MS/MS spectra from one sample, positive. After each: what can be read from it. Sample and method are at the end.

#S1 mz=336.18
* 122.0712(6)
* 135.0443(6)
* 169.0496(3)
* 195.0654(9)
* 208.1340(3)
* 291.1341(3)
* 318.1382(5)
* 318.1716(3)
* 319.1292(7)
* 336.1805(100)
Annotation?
Fragments with one fitting formula: 169.0496 C8H9O4+, 122.0712 C6H8N3+. Retention time: 2.8 min.

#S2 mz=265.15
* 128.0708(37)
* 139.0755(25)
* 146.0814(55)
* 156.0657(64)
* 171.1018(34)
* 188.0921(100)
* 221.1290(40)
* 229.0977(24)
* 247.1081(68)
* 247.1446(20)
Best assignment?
Fragments with one fitting formula: 146.0814 C6H12NO3+, 128.0708 C6H10NO2+. Retention time: 2.8 min.

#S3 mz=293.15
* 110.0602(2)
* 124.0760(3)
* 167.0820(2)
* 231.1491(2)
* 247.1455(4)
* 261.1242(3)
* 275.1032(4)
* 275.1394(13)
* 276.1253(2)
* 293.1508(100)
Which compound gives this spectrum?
Fragments with one fitting formula: 167.0820 C8H11N2O2+, 124.0760 C7H10NO+, 110.0602 C6H8NO+. Retention time: 2.8 min.

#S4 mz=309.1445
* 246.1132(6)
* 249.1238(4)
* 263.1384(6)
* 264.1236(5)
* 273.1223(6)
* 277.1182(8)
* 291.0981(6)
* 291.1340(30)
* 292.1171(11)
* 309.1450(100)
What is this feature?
Unknown. Retention time: 2.8 min.

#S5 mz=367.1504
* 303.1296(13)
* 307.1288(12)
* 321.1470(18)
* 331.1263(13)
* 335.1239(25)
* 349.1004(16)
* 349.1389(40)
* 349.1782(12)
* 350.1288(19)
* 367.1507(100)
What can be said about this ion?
No confident match or formula. Retention time: 2.9 min.

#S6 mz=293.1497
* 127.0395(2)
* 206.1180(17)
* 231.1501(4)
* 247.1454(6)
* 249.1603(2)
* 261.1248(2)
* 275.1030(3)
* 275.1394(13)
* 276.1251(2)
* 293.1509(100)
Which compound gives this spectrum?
Fragments with one fitting formula: 127.0395 C6H7O3+. Retention time: 2.9 min.

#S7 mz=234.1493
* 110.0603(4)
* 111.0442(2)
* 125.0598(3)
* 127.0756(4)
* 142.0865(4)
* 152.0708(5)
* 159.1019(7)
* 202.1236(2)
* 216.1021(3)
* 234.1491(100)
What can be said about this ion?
Fragments with one fitting formula: 152.0708 C8H10NO2+, 142.0865 C7H12NO2+, 127.0756 C7H11O2+, 125.0598 C7H9O2+, 111.0442 C6H7O2+, 110.0603 C6H8NO+. Retention time: 2.9 min.

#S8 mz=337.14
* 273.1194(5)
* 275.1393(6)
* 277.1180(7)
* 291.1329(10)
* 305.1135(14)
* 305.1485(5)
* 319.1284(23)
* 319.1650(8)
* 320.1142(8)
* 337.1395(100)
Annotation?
Not annotated. Retention time: 2.9 min.

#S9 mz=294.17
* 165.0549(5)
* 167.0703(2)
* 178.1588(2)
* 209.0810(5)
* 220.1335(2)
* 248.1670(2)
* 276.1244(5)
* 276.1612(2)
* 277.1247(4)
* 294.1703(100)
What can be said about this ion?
Fragments with one fitting formula: 167.0703 C9H11O3+. Retention time: 2.9 min.

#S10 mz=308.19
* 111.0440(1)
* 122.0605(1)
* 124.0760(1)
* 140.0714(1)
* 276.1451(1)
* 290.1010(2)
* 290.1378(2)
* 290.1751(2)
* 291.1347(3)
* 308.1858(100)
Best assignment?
Unknown. Retention time: 2.9 min.

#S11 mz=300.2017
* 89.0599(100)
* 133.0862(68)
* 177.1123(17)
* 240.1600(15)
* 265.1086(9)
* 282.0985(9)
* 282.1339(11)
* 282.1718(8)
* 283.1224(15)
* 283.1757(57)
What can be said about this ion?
Fragments with one fitting formula: 89.0599 C4H9O2+. Retention time: 2.9 min.

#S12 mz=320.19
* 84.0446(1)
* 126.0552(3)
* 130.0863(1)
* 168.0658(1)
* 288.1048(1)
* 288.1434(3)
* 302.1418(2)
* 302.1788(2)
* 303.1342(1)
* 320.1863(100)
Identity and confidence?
Fragments with one fitting formula: 130.0863 C6H12NO2+, 84.0446 C4H6NO+. Retention time: 3.0 min.

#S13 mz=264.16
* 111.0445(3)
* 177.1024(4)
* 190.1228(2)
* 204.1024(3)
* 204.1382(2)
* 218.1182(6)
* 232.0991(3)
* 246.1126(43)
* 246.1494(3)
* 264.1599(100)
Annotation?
Fragments with one fitting formula: 111.0445 C6H7O2+. Retention time: 3.0 min.

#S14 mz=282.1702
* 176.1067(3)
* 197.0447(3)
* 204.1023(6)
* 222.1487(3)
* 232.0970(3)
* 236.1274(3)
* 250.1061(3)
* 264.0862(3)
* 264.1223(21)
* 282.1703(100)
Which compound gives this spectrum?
Not annotated. Retention time: 3.1 min.

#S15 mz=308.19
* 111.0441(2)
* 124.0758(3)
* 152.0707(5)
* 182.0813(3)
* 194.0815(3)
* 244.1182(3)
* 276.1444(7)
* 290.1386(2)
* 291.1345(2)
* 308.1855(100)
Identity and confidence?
Unknown. Retention time: 3.1 min.

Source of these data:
Source given for the study: environmental samples
Acquired on: Q Exactive
Run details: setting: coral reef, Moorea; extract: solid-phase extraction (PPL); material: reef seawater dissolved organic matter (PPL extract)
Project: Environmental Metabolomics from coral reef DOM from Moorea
